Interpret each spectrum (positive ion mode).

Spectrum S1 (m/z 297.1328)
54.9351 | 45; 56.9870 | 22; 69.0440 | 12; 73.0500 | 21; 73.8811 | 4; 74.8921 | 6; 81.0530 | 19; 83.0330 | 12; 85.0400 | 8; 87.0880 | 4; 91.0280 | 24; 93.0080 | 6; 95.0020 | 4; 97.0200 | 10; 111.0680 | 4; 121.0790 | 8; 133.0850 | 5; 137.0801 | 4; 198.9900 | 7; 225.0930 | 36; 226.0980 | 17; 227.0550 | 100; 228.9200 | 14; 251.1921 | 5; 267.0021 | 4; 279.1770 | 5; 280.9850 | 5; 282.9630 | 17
Unassigned. It comes off at 45.9 min.

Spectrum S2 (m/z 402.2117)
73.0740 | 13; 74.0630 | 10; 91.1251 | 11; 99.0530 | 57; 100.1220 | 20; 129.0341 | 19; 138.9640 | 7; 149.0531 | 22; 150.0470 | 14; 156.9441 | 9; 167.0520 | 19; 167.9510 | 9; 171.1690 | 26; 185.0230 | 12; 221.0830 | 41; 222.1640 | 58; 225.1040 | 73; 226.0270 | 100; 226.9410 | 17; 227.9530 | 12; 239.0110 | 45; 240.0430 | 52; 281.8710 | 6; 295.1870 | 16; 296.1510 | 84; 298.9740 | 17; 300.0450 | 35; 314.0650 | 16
Likely siloxane background ion. This scan alone may not settle the call. It comes off at 46.0 min.

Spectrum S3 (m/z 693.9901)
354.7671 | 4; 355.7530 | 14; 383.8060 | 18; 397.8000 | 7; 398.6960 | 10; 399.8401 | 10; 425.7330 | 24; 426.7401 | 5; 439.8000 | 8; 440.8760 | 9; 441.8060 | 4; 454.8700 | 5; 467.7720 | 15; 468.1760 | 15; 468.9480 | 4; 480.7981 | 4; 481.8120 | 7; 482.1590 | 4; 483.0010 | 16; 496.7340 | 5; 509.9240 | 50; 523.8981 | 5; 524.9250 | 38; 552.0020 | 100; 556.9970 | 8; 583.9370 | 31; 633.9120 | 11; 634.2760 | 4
Likely inorganic or metal-containing ion. It comes off at 46.0 min.

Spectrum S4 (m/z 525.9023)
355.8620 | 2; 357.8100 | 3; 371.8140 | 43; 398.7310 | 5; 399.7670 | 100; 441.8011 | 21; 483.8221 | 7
Likely inorganic or metal-containing ion. It comes off at 46.0 min.

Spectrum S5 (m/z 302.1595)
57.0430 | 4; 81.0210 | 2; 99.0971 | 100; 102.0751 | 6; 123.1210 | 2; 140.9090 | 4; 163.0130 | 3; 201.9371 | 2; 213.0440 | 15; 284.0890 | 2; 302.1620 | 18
Ion formula C14H24NO6+; adduct and structure open. This scan alone may not settle the call. Some main peaks are unassigned, so the spectrum may be mixed. It comes off at 45.9 min.

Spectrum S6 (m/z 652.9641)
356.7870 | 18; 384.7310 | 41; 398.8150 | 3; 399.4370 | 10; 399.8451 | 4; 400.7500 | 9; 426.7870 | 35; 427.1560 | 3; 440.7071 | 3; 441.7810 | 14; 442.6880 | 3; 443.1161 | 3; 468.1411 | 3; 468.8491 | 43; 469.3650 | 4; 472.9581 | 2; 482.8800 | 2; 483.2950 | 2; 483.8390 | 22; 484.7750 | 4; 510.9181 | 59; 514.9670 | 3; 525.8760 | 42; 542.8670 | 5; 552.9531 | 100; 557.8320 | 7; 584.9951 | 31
Likely inorganic or metal-containing ion. It comes off at 46.0 min.

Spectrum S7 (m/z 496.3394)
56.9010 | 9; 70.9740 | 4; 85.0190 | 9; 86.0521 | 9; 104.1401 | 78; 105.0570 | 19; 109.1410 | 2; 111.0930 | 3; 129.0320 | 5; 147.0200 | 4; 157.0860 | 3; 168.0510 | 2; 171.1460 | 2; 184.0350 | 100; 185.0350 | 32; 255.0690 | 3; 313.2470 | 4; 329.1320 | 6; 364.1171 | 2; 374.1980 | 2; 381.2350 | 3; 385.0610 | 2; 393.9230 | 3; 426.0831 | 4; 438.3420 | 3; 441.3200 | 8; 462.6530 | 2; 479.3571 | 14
Best ion formula, uncertain: C24H51NO7P+. This scan alone may not settle the call. It comes off at 46.0 min.

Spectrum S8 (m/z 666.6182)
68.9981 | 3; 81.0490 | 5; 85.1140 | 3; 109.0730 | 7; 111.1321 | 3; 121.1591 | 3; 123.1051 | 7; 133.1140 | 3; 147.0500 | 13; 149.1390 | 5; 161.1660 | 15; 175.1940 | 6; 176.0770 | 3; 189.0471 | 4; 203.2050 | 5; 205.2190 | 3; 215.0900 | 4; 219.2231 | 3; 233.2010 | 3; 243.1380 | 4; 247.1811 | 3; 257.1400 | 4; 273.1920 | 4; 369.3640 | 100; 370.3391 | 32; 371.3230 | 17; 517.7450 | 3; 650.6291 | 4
Ion formula C45H80NO2+; adduct and structure open. This scan alone may not settle the call. Some main peaks are unassigned, so the spectrum may be mixed. It comes off at 46.0 min.

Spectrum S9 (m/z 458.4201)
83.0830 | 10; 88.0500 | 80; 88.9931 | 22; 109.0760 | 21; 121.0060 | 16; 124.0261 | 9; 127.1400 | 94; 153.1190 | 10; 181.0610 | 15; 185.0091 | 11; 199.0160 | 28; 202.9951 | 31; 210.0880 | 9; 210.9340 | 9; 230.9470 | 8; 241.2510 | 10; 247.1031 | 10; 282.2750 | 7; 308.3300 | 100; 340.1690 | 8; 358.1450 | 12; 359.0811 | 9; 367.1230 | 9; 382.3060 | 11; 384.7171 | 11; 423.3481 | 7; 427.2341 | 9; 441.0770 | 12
Best ion formula, uncertain: C27H56NO4+. Some main peaks are unassigned, so the spectrum may be mixed. It comes off at 45.9 min.

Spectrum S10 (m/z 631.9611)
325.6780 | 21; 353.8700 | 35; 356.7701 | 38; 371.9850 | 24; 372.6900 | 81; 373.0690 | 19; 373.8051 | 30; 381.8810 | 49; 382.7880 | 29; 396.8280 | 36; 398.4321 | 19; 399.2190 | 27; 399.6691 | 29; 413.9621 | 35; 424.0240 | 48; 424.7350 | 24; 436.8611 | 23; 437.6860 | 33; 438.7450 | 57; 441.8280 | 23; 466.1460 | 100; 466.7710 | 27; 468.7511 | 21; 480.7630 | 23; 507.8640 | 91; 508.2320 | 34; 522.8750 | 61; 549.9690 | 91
Likely inorganic or metal-containing ion. It comes off at 46.0 min.

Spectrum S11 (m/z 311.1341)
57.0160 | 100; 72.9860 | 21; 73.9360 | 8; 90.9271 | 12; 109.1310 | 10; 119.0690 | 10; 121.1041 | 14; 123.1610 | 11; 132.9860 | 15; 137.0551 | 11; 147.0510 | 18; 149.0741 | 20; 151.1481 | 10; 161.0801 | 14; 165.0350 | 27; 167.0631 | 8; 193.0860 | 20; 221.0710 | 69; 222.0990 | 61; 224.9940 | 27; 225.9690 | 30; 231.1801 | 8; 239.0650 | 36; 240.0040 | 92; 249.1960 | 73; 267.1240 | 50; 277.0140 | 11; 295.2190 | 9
Likely siloxane background ion. This scan alone may not settle the call. It comes off at 46.0 min.

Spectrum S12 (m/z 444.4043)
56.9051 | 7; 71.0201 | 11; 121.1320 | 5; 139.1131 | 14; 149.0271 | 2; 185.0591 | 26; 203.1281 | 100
Best ion formula, uncertain: C26H54NO4+. It comes off at 45.9 min.
Assigned peaks: 203.1281 C10H19O4+
Chance of each structure for C26H50O4 [M+NH4]+: Dioctyl sebacate, CCCCCCCCOC(=O)CCCCCCCCC(=O)OCCCCCCCC 18% | 10-O-octan-2-yl 1-O-octyl decanedioate, CCCCCCCCOC(=O)CCCCCCCCC(=O)OC(C)CCCCCC 9% | 10-O-decan-2-yl 1-O-hexyl decanedioate, CCCCCCCCC(C)OC(=O)CCCCCCCCC(=O)OCCCCCC 7% | dioctan-2-yl decanedioate, CCCCCCC(C)OC(=O)CCCCCCCCC(=O)OC(C)CCCCCC 6% | 1-O-decyl 10-O-hexan-2-yl decanedioate, CCCCCCCCCCOC(=O)CCCCCCCCC(=O)OC(C)CCCC 5% | none of these 55%

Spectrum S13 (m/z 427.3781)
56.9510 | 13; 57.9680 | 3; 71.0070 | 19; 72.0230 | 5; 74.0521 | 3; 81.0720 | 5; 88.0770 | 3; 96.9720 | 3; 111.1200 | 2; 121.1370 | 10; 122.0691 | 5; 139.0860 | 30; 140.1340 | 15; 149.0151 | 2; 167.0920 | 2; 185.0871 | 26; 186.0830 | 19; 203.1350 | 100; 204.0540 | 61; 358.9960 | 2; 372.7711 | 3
Ion formula C26H51O4+; adduct and structure open. This scan alone may not settle the call. Some main peaks are unassigned, so the spectrum may be mixed. It comes off at 46.0 min.

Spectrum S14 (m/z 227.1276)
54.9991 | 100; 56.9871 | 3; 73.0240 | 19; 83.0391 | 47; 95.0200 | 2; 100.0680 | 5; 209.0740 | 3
Ion formula C12H19O4+; adduct and structure open. This scan alone may not settle the call. Some main peaks are unassigned, so the spectrum may be mixed. It comes off at 46.0 min.

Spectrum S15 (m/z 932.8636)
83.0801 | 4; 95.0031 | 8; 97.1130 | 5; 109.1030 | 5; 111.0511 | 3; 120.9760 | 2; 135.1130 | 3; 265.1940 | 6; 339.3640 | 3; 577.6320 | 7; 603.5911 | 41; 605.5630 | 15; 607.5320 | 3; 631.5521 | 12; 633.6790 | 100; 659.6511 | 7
Best ion formula, uncertain: C59H114NO6+. It comes off at 45.9 min.

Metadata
Sample origin: Homo sapiens
Mass spectrometer: Orbitrap Eclipse
Study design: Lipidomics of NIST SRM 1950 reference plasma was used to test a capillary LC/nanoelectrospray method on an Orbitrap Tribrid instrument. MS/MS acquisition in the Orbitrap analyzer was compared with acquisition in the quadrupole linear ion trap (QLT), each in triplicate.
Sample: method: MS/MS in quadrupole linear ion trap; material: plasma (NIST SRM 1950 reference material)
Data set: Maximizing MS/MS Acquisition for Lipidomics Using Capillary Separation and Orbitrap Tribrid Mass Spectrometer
